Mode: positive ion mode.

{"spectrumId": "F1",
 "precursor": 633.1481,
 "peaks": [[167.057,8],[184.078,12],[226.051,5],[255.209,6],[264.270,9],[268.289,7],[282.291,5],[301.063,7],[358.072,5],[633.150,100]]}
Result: Likely siloxane background ion. A better scan would help confirm this. Retention 491 s.

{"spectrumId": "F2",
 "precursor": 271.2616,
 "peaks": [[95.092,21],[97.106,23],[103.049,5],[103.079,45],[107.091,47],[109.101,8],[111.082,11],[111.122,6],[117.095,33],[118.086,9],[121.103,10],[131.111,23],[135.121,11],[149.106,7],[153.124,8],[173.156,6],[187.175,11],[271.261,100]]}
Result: Best ion formula, uncertain: C17H35O2+. Some main peaks are unassigned, so the spectrum may be mixed. Retention 500 s.

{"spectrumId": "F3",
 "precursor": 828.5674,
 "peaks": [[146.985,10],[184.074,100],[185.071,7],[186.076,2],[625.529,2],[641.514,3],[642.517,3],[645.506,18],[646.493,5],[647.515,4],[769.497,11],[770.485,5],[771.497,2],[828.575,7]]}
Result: Best ion formula, uncertain: C43H84NNaO10P+. This ion alone may not settle the call. Retention 505 s.
Peaks: m/z 146.985 C4H4O4P+ | m/z 769.497 C40H75NaO10P+ (loss of C3H9N) | m/z 828.575 precursor

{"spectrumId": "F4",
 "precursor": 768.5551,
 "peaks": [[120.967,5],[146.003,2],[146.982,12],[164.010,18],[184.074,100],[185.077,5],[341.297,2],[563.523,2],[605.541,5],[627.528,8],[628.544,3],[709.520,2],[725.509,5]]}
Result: Best ion formula, uncertain: C43H79NO8P+. A better scan would help confirm this. Retention 506 s.
Peaks: m/z 120.967 C2H2O4P+ | m/z 164.010 C4H7NO4P+ | m/z 725.509 C41H74O8P+ (loss of C2H5N)

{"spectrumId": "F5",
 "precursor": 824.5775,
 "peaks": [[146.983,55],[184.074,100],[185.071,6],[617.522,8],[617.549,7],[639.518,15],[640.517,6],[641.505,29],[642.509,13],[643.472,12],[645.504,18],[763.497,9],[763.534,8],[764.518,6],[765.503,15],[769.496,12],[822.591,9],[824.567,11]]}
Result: C46H83NO9P+; most likely C46H82NO9P as [M+H]+. No structure assigned. Likely class: Glycerophospholipids. Retention 508 s.
Peaks: m/z 146.983 C4H4O4P+ | m/z 763.534 C44H76O8P+ (loss of C2H7NO) | m/z 764.518 C43H75NO8P+ (loss of C3H8O) | m/z 765.503 C43H74O9P+ (loss of C3H9N)

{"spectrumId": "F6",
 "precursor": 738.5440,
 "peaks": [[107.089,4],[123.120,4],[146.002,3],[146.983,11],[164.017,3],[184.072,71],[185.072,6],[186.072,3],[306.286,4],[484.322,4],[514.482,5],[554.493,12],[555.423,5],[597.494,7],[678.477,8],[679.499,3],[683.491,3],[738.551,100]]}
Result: Tentatively the lipid PC O-34:5 (C42H76NO7P, [M+H]+). Retention 512 s.
Peaks: m/z 146.002 C4H5NO3P+ | m/z 484.322 C26H47NO5P+ | m/z 738.551 precursor

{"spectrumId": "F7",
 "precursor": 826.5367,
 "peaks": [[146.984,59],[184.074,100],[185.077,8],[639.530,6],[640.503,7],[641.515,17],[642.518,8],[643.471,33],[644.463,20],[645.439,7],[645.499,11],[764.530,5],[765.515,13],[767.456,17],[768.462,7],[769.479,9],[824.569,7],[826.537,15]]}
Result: Probably PC 40:9;O, C48H78NO9P, as [M+H-H2O]+. Retention 514 s.
Peaks: m/z 146.984 C4H4O4P+ | m/z 769.479 C45H70O8P+ (loss of C3H7N) | m/z 826.537 precursor

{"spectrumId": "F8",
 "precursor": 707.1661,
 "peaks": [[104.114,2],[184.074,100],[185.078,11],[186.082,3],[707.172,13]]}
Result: Likely siloxane background ion. A better scan would help confirm this. Retention 517 s.

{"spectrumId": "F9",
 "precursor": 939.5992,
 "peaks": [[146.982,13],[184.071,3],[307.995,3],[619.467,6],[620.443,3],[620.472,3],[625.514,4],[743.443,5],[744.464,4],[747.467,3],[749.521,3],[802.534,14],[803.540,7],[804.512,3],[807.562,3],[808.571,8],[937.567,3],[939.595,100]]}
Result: Tentatively the lipid PI 42:6 (C51H87O13P, [M+H]+). A better scan would help confirm this. Retention 519 s.

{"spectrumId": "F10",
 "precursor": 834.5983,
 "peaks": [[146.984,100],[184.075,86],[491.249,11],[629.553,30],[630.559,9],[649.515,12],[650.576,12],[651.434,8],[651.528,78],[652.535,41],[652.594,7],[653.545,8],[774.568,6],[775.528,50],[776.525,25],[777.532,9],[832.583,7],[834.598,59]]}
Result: Probably PC 40:6, C48H84NO8P, as [M+H]+. A better scan would help confirm this. Retention 522 s.
Peaks: m/z 146.984 C4H4O4P+ | m/z 651.434 C37H64O7P+ (loss of C11H21NO) | m/z 775.528 C45H76O8P+ (loss of C3H9N) | m/z 776.525 C44H75NO8P+ (loss of C4H10) | m/z 834.598 precursor

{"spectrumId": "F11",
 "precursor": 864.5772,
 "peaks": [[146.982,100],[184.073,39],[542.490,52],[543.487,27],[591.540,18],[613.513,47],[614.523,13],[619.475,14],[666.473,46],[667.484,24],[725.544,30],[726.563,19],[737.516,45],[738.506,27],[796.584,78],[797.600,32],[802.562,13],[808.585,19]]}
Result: Best ion formula, uncertain: C46H84NNaO10P+. This ion alone may not settle the call. Retention 530 s.
Peaks: m/z 146.982 C2H5NaO4P+

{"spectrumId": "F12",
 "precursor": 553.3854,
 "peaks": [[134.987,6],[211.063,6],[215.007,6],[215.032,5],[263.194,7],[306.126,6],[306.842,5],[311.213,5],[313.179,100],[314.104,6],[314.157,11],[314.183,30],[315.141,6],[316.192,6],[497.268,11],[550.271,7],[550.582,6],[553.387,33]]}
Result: Best ion formula, uncertain: C30H58NaO5S+. Retention 533 s.
Peaks: m/z 313.179 C15H30NaO3S+ | m/z 553.387 precursor
Chance of each structure for C30H58O5S [M+Na]+: Didodecyl 3,3'-sulphinylbispropionate, CCCCCCCCCCCCOC(=O)CC[S+]([O-])CCC(=O)OCCCCCCCCCCCC 0.37 | something else 0.63

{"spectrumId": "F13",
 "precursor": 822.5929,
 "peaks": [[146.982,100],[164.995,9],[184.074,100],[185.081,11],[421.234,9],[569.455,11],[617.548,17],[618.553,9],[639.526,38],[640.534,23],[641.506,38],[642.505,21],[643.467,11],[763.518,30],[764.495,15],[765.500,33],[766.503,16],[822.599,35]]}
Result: Best ion formula, uncertain: C47H85NO8P+. Retention 541 s.

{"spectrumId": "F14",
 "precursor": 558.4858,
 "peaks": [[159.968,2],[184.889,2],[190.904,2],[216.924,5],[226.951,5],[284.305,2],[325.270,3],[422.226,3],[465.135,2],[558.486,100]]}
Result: Best ion formula, uncertain: C36H64NO3+. A better scan would help confirm this. Retention 543 s.

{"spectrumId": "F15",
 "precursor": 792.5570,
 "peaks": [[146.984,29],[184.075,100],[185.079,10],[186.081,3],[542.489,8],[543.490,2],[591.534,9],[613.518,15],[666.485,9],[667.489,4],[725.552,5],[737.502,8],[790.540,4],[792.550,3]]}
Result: Best ion formula, uncertain: C45H79NO8P+. A better scan would help confirm this. Retention 543 s.
Peaks: m/z 146.984 C4H4O4P+ | m/z 666.485 C38H69NO6P+ (loss of C7H10O2) | m/z 725.552 C42H78O7P+ (loss of C3HNO) | m/z 792.550 precursor

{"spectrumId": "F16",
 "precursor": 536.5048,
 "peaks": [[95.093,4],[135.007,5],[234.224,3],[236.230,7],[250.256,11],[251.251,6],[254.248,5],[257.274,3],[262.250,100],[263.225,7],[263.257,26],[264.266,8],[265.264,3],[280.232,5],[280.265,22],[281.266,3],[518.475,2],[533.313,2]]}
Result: The ion is C34H66NO3+. Some main peaks are unassigned, so the spectrum may be mixed. Retention 543 s.

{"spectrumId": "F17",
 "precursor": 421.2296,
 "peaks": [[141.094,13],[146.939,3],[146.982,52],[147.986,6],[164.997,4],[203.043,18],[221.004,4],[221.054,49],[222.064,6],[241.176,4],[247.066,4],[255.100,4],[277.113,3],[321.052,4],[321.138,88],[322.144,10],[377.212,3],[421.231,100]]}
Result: The ion is C18H39NaO7P+. A better scan would help confirm this. Retention 552 s.

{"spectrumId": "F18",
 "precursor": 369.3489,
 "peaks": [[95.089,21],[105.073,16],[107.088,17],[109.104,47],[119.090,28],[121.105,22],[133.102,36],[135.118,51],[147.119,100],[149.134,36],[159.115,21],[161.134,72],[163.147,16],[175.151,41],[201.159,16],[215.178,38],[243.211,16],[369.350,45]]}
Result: [M+H-2H2O]+ of C27H48O2; a weak lead is 5beta-cholestane-3alpha,7alpha-diol, CC(C)CCCC(C)C1CCC2C3C(O)CC4CC(O)CCC4(C)C3CCC12C or something close to it. Likely class: Steroids and steroid derivatives. Retention 554 s.
Peaks: m/z 109.104 C8H13+ | m/z 133.102 C10H13+ | m/z 135.118 C10H15+ | m/z 147.119 C11H15+ | m/z 149.134 C11H17+ | m/z 161.134 C12H17+ | m/z 163.147 C12H19+ | m/z 215.178 C16H23+ (loss of C11H22) | m/z 243.211 C18H27+ (loss of C9H18) | m/z 369.350 precursor
Chance of each structure for C27H48O2 [M+H-2H2O]+: 5-beta-cholestan-3-beta,6-beta-diol, CC(C)CCCC(C)C1CCC2C3CC(O)C4CC(O)CCC4(C)C3CCC12C 0.13 | CC(C)CCCC(C)C1CCC2C3CCC4CC(O)CC(O)C4(C)C3CCC12C 0.06 | 5beta-cholestane-3alpha,7alpha-diol, CC(C)CCCC(C)C1CCC2C3C(O)CC4CC(O)CCC4(C)C3CCC12C 0.05 | 5alpha-Hydroxycholesterol, CC(C)CCCC(C)C1CCC2C3CCC4(O)CC(O)CCC4(C)C3CCC12C 0.05 | something else 0.71

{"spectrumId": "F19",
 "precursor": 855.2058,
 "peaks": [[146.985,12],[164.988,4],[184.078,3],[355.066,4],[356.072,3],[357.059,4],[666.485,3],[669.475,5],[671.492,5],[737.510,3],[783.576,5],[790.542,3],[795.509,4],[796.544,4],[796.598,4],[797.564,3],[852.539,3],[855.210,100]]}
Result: Best ion formula, uncertain: C42H40NaO18+. A better scan would help confirm this. Retention 561 s.

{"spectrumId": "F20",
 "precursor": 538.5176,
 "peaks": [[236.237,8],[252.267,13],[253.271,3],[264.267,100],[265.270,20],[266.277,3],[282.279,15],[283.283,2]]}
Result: Tentatively the lipid Cer 34:1;O2 (C34H67NO3, [M+H]+). A better scan would help confirm this. Retention 564 s.
Peaks: m/z 236.237 C16H30N+ | m/z 252.267 C17H34N+ | m/z 264.267 C18H34N+ | m/z 282.279 C18H36NO+

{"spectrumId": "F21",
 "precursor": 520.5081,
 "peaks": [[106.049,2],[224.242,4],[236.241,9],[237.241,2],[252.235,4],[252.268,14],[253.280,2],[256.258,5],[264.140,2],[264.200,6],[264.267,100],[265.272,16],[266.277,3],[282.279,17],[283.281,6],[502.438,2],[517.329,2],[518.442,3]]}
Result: Probably Cer 34:1;O2, C34H67NO3, as [M+H-H2O]+. Retention 564 s.
Peaks: m/z 252.235 C16H30NO+ | m/z 252.268 C17H34N+ | m/z 264.267 C18H34N+ | m/z 282.279 C18H36NO+

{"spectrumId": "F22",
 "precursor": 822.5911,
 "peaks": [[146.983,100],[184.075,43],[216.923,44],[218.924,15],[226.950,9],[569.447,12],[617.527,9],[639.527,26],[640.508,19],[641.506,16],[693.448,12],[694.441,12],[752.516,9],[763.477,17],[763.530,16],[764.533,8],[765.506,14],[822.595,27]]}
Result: Best ion formula, uncertain: C47H85NO8P+. A better scan would help confirm this. Some main peaks are unassigned, so the spectrum may be mixed. Retention 567 s.

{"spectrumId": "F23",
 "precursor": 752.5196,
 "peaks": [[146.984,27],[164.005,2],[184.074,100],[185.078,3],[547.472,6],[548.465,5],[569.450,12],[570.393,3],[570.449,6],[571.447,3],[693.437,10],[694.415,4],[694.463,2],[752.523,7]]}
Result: Best ion formula, uncertain: C42H75NO8P+. Retention 572 s.
Peaks: m/z 146.984 C4H4O4P+ | m/z 752.523 precursor

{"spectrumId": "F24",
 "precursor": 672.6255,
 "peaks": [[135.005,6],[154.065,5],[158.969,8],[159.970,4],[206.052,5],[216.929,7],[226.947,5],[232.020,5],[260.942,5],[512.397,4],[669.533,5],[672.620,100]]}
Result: Likely inorganic or metal-containing ion. A better scan would help confirm this. Retention 577 s.

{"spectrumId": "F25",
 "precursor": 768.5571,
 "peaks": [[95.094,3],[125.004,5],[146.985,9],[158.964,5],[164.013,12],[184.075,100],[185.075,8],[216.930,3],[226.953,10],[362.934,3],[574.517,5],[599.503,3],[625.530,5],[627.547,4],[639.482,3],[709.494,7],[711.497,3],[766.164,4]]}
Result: Best ion formula, uncertain: C43H79NO8P+. Retention 578 s.
Peaks: m/z 146.985 C4H4O4P+

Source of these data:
Source given for the study: animalia
Acquired on: maXis
Preparation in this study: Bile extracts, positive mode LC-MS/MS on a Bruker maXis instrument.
Material: bile
Method: positive mode LC-MS/MS, maXis
Dataset: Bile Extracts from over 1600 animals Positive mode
Keywords: Bile Acids, Animals, Bile Salts
